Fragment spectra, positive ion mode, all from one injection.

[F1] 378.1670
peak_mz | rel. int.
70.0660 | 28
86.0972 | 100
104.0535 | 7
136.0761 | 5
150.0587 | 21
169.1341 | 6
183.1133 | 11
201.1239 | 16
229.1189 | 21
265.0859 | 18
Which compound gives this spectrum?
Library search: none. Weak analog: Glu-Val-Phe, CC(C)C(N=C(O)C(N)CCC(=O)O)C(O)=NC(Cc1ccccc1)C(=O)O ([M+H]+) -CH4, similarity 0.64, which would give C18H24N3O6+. Tentative formulas, best first: C18H24N3O6+ (75% of fragment height). By mass alone: 169.1341 C9H17N2O+, 136.0761 C8H10NO+, 86.0972 C5H12N+, 70.0660 C4H8N+. Often a marker: 86.0972 (leucine or isoleucine immonium), 70.0660 (proline immonium); isomers are possible. It comes off at 135 s.

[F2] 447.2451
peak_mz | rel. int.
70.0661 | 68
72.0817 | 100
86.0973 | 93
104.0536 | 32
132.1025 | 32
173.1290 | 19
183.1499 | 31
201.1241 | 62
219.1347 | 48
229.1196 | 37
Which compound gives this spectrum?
Ion formula probably C19H35N4O8+. (p = 0.63). It comes off at 116 s.

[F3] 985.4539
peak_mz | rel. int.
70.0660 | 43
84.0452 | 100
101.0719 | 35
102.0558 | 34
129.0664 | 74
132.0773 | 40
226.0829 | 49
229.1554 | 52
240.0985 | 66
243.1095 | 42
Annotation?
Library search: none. No formula scored well. By mass alone: 129.0664 C5H9N2O2+, 102.0558 C4H8NO2+, 101.0719 C4H9N2O+, 84.0452 C4H6NO+, 70.0660 C4H8N+. Often a marker: 84.0452 (glutamate or glutamine fragment), 70.0660 (proline immonium); isomers are possible. It comes off at 125 s.

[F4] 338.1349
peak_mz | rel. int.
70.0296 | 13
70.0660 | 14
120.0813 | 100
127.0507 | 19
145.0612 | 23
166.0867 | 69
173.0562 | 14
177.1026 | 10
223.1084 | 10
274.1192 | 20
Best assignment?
[M+H]+ of C15H19N3O6; a weak lead is Asp-Gly-Phe, NC(CC(=O)O)C(=O)NCC(=O)NC(Cc1ccccc1)C(=O)O or something close to it. (p = 0.62). It comes off at 138 s.
Possible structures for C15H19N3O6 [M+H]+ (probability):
  Asp-Gly-Phe, NC(CC(=O)O)C(=O)NCC(=O)NC(Cc1ccccc1)C(=O)O 0.62
  none of these 0.38

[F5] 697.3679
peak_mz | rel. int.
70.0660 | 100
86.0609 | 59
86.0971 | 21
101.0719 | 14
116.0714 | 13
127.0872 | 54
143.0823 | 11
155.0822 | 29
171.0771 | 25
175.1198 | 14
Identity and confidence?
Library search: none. No formula scored well. By mass alone: 171.0771 C7H11N2O3+, 155.0822 C7H11N2O2+, 127.0872 C6H11N2O+, 116.0714 C5H10NO2+, 101.0719 C4H9N2O+, 86.0971 C5H12N+, 86.0609 C4H8NO+, 70.0660 C4H8N+. Often a marker: 86.0971 (leucine or isoleucine immonium), 70.0660 (proline immonium); isomers are possible. It comes off at 124 s.

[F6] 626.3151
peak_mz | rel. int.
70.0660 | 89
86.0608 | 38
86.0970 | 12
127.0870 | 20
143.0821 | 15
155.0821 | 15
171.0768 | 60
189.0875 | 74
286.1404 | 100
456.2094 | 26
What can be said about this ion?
Likely formula C27H43N7O10 ([M+H]+, ion C27H44N7O10+). Likely class: Polypeptides. (p = 0.83). It comes off at 118 s.

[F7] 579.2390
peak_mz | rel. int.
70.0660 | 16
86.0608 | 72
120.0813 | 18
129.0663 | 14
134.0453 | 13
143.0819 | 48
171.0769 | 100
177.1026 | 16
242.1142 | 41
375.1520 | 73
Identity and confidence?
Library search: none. No formula scored well. By mass alone: 171.0769 C7H11N2O3+, 143.0819 C6H11N2O2+, 129.0663 C5H9N2O2+, 120.0813 C8H10N+, 86.0608 C4H8NO+, 70.0660 C4H8N+. Often a marker: 120.0813 (phenylalanine immonium), 70.0660 (proline immonium); isomers are possible. It comes off at 134 s.

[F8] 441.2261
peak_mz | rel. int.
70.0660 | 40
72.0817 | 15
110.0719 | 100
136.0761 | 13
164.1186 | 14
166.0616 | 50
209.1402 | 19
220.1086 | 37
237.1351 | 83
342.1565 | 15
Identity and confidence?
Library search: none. Tentative formulas, best first: C22H29N6O4+ (100% of fragment height). By mass alone: 164.1186 C9H14N3+, 136.0761 C8H10NO+, 110.0719 C5H8N3+, 72.0817 C4H10N+, 70.0660 C4H8N+. Often a marker: 110.0719 (histidine immonium), 70.0660 (proline immonium); isomers are possible. It comes off at 121 s.

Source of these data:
Source: Bifidobacterium longum
MS platform: Q Exactive
Preparation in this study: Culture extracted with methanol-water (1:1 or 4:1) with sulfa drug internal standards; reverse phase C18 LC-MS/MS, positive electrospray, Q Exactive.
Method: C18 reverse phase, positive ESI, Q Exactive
Strain: ATCC 15697
Extract: methanol-water 1:1
Treatment: no chemical mixture (control)
Time: 24 h
Title: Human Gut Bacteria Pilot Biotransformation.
Tags: biotransformation, hamburger
